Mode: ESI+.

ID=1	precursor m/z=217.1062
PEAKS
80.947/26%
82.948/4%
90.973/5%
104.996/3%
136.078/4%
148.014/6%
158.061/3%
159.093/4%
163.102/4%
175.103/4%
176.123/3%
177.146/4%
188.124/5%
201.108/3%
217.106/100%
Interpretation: Reads as inorganic or metal-containing ion. This scan alone may not settle the call. (p = 0.76). Retention time: 9.7 min.

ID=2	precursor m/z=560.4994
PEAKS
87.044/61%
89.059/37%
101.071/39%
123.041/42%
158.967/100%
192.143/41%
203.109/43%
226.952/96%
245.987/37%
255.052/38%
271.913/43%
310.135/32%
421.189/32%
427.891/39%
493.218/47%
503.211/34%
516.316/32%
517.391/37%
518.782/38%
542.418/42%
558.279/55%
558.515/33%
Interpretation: Ion formula probably C36H66NO3+. This scan alone may not settle the call. Retention time: 9.7 min.

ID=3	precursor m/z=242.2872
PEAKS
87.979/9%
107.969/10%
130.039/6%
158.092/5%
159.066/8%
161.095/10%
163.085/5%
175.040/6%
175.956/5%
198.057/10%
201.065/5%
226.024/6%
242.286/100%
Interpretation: Ion formula probably C16H36N+. This scan alone may not settle the call. Retention time: 9.7 min.

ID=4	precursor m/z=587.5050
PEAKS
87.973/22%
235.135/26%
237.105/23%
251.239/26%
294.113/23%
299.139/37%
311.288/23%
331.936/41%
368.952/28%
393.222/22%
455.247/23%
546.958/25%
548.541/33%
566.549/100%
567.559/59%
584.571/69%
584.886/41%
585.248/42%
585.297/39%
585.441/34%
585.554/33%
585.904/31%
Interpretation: Ion formula probably C38H67O4+. This scan alone may not settle the call. Retention time: 9.8 min.

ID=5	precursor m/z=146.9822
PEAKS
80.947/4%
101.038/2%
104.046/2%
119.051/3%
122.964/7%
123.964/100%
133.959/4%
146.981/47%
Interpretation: Reads as inorganic or metal-containing ion. This scan alone may not settle the call. (p = 0.77). Retention time: 9.8 min.

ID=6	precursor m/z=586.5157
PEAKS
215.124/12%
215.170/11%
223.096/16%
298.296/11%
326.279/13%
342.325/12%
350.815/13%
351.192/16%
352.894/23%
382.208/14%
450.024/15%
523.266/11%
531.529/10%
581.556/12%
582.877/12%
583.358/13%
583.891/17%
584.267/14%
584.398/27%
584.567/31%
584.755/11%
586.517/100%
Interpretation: Ion formula C36H69NNaO3+; adduct and structure open. This ion alone may not settle the call. Much of the strong signal is not assigned to this ion. Retention time: 9.8 min.

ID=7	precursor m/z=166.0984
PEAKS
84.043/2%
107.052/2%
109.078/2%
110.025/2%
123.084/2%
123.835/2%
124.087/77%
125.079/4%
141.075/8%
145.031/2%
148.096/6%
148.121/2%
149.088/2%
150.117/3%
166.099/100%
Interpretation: Likely formula C8H11N3O ([M+H]+, ion C8H12N3O+). This scan alone may not settle the call. (p = 0.83). Retention time: 9.8 min.
Fragment ions: 124.087 = C6H10N3+ loss of C2H2O; 166.099 = C8H12N3O+ (precursor)
Structure candidates for C8H11N3O [M+H]+, most likely first: N-(2,5-dimethylpyrimidin-4-yl)acetamide, CC(=O)Nc1nc(C)ncc1C (in silico) (0.08); CC(=O)Nc1cnc(C)nc1C (in silico) (0.04); CC(=O)Nc1nc(C)cnc1C (in silico) (0.03); not listed (0.85)

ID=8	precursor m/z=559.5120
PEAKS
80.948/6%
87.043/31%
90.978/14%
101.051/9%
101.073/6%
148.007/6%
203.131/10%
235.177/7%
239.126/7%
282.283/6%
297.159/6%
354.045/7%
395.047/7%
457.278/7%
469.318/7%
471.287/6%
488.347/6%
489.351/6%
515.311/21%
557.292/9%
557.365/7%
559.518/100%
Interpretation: By mass alone: 101.073 C4H9N2O+, 87.043 C4H7O2+. Formula: undetermined. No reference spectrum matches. Retention time: 9.9 min.

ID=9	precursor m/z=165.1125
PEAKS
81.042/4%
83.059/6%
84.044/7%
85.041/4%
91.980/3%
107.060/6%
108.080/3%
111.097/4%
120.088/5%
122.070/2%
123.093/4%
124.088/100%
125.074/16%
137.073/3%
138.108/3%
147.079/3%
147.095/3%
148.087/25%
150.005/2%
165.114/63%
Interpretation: Ion formula probably C8H13N4+. This scan alone may not settle the call. (p = 0.82). Retention time: 9.9 min.
Fragment ions: 83.059 = C4H7N2+ loss of C4H6N2; 107.060 = C6H7N2+ loss of C2H6N2; 124.088 = C6H10N3+ loss of C2H3N; 148.087 = C8H10N3+ loss of NH3; 165.114 = C8H13N4+ (precursor)

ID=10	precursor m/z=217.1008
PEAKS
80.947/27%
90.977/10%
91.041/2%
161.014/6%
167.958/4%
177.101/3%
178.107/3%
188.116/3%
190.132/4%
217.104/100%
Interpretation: Reads as inorganic or metal-containing ion. This scan alone may not settle the call. (p = 0.77). Retention time: 9.9 min.

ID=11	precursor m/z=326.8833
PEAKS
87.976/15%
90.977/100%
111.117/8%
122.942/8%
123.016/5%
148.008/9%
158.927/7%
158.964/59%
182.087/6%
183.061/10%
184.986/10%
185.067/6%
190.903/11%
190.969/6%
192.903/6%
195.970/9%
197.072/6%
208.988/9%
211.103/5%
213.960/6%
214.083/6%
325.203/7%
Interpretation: Reads as inorganic or metal-containing ion. This scan alone may not settle the call. (p = 0.66). Retention time: 9.9 min.

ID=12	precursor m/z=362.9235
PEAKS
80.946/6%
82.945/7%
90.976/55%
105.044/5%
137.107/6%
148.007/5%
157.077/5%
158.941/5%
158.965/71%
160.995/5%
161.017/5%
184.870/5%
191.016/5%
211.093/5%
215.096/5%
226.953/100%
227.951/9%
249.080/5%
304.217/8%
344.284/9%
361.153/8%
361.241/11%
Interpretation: Reads as inorganic or metal-containing ion. (p = 0.80). Retention time: 9.9 min.

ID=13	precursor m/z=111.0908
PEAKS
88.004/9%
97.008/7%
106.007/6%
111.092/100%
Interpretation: Ion formula probably C6H11N2+. This scan alone may not settle the call. Retention time: 9.9 min.

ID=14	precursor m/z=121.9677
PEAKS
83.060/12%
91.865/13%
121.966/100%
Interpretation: Reads as inorganic or metal-containing ion. This scan alone may not settle the call. (p = 0.77). Retention time: 9.9 min.

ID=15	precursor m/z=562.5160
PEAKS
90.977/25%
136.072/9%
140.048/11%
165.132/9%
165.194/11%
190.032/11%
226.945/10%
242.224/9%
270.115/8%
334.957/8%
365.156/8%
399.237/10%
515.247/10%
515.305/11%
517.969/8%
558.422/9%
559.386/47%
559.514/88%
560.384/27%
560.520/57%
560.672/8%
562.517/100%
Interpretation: Ion formula probably C36H68NO3+. This scan alone may not settle the call. Much of the strong signal is not assigned to this ion. Retention time: 10.0 min.

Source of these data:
Species: Homo sapiens
Instrument: impact
Sample metadata: material: feces; extract: ethanol-water (9:1); method: C18 reverse phase, ESI positive, Maxis Impact HD; clinical group: healthy; time: day 0
Dataset: Malawi Legume Study
Tags: Stool, metabolomics
